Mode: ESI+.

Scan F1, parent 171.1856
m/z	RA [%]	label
72.0811	14	C4H10N+ loss of C6H13N
86.0965	10	C5H12N+ loss of C5H11N
100.1121	100	C6H14N+ loss of C4H9N
101.1155	7
107.9505	4
128.1436	5	C8H18N+ loss of C2H5N
130.9667	16
142.1467	16
148.9772	22
171.1857	13	precursor
Annotation: C10H23N2+; most likely C10H22N2 as [M+H]+. No structure assigned. Elutes at 3 s.

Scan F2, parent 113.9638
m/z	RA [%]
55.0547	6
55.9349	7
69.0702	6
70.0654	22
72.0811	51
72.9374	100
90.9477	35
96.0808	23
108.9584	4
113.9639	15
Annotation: Probably not a sample metabolite as such: iron adduct ion, FeC2H4NO+. A better scan would help confirm this. Elutes at 3 s.

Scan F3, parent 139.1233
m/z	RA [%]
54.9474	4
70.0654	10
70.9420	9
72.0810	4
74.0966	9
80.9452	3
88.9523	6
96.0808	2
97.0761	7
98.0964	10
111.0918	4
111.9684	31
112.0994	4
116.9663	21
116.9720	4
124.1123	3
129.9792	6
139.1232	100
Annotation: Ion formula probably C8H15N2+. The call may need more than this one scan. Elutes at 4 s.

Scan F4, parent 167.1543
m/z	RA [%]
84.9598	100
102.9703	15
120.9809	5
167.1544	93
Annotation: Ion formula probably C10H19N2+. The call may need more than this one scan. Some main peaks are unassigned, so the spectrum may be mixed. Elutes at 4 s.

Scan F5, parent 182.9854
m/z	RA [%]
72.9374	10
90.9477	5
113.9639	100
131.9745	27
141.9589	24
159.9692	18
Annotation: Likely inorganic or metal-containing ion. Elutes at 4 s.

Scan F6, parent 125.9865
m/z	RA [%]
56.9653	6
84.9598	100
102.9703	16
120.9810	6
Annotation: Probably not a sample metabolite as such: calcium adduct ion, CaC3H4NO2+. Elutes at 5 s.

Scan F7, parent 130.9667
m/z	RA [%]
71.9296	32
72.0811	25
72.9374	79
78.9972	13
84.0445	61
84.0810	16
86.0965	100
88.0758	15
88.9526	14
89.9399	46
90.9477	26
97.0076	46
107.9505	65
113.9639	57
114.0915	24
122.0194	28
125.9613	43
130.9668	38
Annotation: Probably not a sample metabolite as such: iron adduct ion, FeC2H5NO2+. Elutes at 5 s.

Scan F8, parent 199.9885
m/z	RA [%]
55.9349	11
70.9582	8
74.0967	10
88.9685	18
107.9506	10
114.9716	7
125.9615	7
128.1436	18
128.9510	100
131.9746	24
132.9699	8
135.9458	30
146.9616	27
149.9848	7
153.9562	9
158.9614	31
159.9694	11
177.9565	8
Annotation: Likely inorganic or metal-containing ion. Elutes at 5 s.

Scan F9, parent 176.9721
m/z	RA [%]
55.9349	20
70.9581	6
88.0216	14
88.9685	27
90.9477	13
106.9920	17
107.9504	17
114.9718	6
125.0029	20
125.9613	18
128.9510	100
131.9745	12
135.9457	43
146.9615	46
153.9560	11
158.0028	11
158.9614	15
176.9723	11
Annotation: Likely inorganic or metal-containing ion. Elutes at 5 s.

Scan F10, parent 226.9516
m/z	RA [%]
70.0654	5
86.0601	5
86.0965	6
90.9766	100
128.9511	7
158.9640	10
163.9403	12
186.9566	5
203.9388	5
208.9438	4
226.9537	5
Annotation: Likely inorganic or metal-containing ion. Elutes at 5 s.

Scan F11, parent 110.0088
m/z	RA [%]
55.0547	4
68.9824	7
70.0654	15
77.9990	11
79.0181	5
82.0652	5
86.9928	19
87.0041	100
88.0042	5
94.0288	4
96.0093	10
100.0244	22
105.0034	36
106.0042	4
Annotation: Probably not a sample metabolite as such: magnesium adduct ion, MgC3H4NO2+. Elutes at 6 s.

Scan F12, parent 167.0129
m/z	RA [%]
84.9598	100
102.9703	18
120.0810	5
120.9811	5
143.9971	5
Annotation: Likely inorganic or metal-containing ion. Elutes at 7 s.

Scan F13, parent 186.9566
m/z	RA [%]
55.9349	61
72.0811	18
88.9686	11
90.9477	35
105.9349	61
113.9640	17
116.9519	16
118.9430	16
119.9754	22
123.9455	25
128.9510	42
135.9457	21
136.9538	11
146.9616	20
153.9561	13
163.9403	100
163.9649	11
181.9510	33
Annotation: Likely inorganic or metal-containing ion. Elutes at 8 s.

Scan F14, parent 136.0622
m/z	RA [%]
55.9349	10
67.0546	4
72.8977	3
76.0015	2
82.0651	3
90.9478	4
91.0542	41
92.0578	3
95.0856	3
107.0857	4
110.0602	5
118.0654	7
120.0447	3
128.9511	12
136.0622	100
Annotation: Ion formula probably C5H6N5+. Elutes at 10 s.

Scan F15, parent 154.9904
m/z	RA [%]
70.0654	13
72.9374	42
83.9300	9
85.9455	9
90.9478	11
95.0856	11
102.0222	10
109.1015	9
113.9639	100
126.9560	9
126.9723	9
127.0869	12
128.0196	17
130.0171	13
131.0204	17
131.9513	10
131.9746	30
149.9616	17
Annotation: Likely inorganic or metal-containing ion. Elutes at 12 s.

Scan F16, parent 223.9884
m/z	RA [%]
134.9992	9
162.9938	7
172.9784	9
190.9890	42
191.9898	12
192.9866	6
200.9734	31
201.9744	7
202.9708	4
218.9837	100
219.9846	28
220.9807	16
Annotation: Likely metal adduct ion. Elutes at 12 s.

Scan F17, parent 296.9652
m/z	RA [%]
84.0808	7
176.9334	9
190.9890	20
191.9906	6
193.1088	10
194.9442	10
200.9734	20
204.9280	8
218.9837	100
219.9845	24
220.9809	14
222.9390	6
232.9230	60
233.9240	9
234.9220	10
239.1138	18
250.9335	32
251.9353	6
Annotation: Likely inorganic or metal-containing ion. Elutes at 12 s.

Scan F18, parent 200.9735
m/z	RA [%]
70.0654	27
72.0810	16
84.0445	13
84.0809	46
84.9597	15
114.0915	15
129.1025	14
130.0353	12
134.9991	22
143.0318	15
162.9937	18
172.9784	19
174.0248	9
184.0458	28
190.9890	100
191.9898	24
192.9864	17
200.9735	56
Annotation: Losses from the precursor: CO to 172.9784. Formula: undetermined. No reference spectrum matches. Elutes at 13 s.

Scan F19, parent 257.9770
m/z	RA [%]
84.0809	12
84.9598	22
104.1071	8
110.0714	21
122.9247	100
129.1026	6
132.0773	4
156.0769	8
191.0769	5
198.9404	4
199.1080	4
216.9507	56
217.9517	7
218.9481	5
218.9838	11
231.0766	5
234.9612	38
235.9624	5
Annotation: Likely inorganic or metal-containing ion. A better scan would help confirm this. Elutes at 13 s.

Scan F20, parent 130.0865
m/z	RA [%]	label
70.0655	6	C4H8N+ loss of C2H4O2
84.0115	5
84.0445	65	C4H6NO+ loss of C2H6O
84.0809	100	C5H10N+ loss of CH2O2
85.0842	6
88.9903	7
102.0220	13
107.0009	8
130.0866	46	precursor
Annotation: C6H12NO2+; most likely C6H11NO2 as [M+H]+. No structure assigned. A better scan would help confirm this. Elutes at 13 s.
Chance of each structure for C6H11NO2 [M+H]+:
- 2-iminohexanoic acid, CCCCC(=N)C(=O)O (8%)
- 2-imino-3-methylpentanoic acid, CCC(C)C(=N)C(=O)O (6%)
- other (86%)

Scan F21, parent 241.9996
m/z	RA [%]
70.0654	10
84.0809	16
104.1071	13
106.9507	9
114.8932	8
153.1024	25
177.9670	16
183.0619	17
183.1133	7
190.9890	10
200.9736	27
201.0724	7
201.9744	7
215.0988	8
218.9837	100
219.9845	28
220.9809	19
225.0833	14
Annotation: Likely inorganic or metal-containing ion. A better scan would help confirm this. Elutes at 14 s.

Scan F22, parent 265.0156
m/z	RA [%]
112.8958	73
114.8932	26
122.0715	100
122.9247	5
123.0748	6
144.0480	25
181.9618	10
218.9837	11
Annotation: Likely inorganic or metal-containing ion. A better scan would help confirm this. Elutes at 14 s.

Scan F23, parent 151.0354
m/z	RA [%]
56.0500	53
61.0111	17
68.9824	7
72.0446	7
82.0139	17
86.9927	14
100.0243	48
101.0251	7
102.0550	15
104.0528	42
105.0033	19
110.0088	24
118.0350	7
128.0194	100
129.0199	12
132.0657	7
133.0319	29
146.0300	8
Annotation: Probably not a sample metabolite as such: magnesium adduct ion, MgC5H7N2O2+. A better scan would help confirm this. Elutes at 15 s.

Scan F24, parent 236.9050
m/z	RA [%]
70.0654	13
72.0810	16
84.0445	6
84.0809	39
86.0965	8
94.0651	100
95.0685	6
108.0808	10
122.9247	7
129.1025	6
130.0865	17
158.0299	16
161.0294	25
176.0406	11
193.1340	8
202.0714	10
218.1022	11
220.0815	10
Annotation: Formula: undetermined. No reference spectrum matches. Elutes at 15 s.

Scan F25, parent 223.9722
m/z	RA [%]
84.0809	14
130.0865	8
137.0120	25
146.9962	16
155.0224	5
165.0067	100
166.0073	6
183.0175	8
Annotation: Formula: undetermined. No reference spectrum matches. Elutes at 16 s.
